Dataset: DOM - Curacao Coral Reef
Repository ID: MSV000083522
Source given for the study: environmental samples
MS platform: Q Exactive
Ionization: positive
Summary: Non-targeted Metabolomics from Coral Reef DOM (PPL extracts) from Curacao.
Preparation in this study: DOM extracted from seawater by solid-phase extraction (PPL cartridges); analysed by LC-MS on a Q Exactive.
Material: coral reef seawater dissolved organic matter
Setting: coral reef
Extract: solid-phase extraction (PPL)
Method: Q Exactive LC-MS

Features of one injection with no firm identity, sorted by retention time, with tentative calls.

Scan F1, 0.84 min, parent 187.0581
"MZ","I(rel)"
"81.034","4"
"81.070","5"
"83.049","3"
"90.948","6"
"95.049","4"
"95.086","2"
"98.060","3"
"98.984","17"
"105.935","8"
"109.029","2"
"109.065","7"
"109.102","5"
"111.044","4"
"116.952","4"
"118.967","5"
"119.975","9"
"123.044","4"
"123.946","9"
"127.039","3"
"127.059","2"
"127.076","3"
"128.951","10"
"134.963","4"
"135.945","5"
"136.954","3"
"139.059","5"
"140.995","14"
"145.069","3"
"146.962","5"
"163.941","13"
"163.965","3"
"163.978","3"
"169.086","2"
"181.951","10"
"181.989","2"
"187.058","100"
Ion formula probably C6H12NaO5+. A better scan would help confirm this.

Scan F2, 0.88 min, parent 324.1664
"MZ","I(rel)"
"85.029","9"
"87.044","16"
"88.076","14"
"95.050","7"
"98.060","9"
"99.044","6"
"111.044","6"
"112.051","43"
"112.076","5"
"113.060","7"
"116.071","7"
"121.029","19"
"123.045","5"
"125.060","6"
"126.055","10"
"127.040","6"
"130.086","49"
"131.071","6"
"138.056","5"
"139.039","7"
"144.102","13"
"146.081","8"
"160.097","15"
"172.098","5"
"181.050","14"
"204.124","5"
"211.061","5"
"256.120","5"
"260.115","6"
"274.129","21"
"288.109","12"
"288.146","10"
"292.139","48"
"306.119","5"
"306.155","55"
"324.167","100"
C13H26NO8+; most likely C13H25NO8 as [M+H]+. No structure assigned. A better scan would help confirm this. (p = 0.86).
Peaks:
324.167 C13H26NO8+ (precursor)
306.155 C13H24NO7+ (loss of H2O)
292.139 C12H22NO7+ (loss of CH4O)
274.129 C12H20NO6+ (loss of CH6O2)
204.124 C9H18NO4+
172.098 C8H14NO3+
160.097 C7H14NO3+
146.081 C6H12NO3+
144.102 C7H14NO2+
139.039 C7H7O3+
138.056 C7H8NO2+
131.071 C6H11O3+
130.086 C6H12NO2+
127.040 C6H7O3+
126.055 C6H8NO2+
125.060 C7H9O2+
123.045 C7H7O2+
121.029 C7H5O2+
116.071 C5H10NO2+
113.060 C6H9O2+
112.076 C6H10NO+
111.044 C6H7O2+
99.044 C5H7O2+
98.060 C5H8NO+
95.050 C6H7O+
88.076 C4H10NO+
87.044 C4H7O2+
85.029 C4H5O2+

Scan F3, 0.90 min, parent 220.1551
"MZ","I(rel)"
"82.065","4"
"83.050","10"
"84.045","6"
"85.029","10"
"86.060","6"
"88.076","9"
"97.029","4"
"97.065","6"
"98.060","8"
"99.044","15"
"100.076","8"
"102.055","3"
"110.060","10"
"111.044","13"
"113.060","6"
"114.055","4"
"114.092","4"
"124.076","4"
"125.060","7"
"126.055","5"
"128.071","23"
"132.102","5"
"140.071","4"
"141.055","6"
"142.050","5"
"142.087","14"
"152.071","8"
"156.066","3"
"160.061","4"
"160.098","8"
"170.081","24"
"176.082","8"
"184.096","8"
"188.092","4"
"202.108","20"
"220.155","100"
C10H22NO4+; most likely C10H21NO4 as [M+H]+. No structure assigned. (p = 0.78).
Peaks:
220.155 C10H22NO4+ (precursor)
160.098 C7H14NO3+ (loss of C3H8O)
142.087 C7H12NO2+ (loss of C3H10O2)
140.071 C7H10NO2+ (loss of C3H12O2)
132.102 C6H14NO2+ (loss of C4H8O2)
125.060 C7H9O2+ (loss of C3H13NO2)
124.076 C7H10NO+ (loss of C3H12O3)
114.092 C6H12NO+
114.055 C5H8NO2+
113.060 C6H9O2+
111.044 C6H7O2+
110.060 C6H8NO+
102.055 C4H8NO2+
100.076 C5H10NO+
99.044 C5H7O2+
98.060 C5H8NO+
97.065 C6H9O+
97.029 C5H5O2+
88.076 C4H10NO+
86.060 C4H8NO+
85.029 C4H5O2+
84.045 C4H6NO+
83.050 C5H7O+
82.065 C5H8N+
